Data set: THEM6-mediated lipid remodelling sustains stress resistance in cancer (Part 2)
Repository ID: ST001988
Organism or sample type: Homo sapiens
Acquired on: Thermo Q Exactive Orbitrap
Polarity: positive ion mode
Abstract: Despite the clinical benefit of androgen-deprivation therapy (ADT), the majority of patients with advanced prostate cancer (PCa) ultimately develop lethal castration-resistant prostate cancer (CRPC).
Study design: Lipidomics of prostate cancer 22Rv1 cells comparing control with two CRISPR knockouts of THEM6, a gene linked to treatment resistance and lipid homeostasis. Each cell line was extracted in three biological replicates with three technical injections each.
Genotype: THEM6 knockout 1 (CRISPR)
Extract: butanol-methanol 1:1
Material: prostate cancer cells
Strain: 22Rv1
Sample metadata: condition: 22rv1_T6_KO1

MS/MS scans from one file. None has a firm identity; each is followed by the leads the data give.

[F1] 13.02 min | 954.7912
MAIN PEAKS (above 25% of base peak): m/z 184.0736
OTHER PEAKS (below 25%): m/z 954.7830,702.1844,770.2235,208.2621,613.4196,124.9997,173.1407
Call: Likely the lipid PC 48:2 (C56H108NO8P, [M+H]+).
Peaks:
- 954.7830 = precursor
- 184.0736 = C5H15NO4P+

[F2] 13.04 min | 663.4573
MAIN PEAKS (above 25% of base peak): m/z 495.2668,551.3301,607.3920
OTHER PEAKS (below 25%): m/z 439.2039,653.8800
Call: Likely Tris(2,4-di-tert-butylphenyl)phosphate, CC(C)(C)c1ccc(OP(=O)(Oc2ccc(C(C)(C)C)cc2C(C)(C)C)Oc2ccc(C(C)(C)C)cc2C(C)(C)C)c(C(C)(C)C)c1 (C42H63O4P, [M+H]+). Class: Organic phosphoric acids and derivatives.
Peaks:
- 607.3920 = C38H56O4P+
- 551.3301 = C34H48O4P+
- 495.2668 = C30H40O4P+
- 439.2039 = C26H32O4P+
Structure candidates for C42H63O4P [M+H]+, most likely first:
- Tris(2,4-di-tert-butylphenyl)phosphate, CC(C)(C)c1ccc(OP(=O)(Oc2ccc(C(C)(C)C)cc2C(C)(C)C)Oc2ccc(C(C)(C)C)cc2C(C)(C)C)c(C(C)(C)C)c1 80%
- tris(3,5-ditert-butylphenyl) phosphate, CC(C)(C)c1cc(OP(=O)(Oc2cc(C(C)(C)C)cc(C(C)(C)C)c2)Oc2cc(C(C)(C)C)cc(C(C)(C)C)c2)cc(C(C)(C)C)c1 4%
- other 16%

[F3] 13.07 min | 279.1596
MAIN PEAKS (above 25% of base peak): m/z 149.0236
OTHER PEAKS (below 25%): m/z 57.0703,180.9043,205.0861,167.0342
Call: Tentatively Dibutyl phthalate, CCCCOC(=O)c1ccccc1C(=O)OCCCC or a related isomer (C16H22O4, [M+H]+). Class: Benzene and substituted derivatives.
Peaks:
- 149.0236 = C8H5O3+
Structure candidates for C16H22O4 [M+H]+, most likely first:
- Dibutyl phthalate, CCCCOC(=O)c1ccccc1C(=O)OCCCC 67%
- Diisobutyl phthalate, CC(C)COC(=O)c1ccccc1C(=O)OCC(C)C 9%
- other 24%
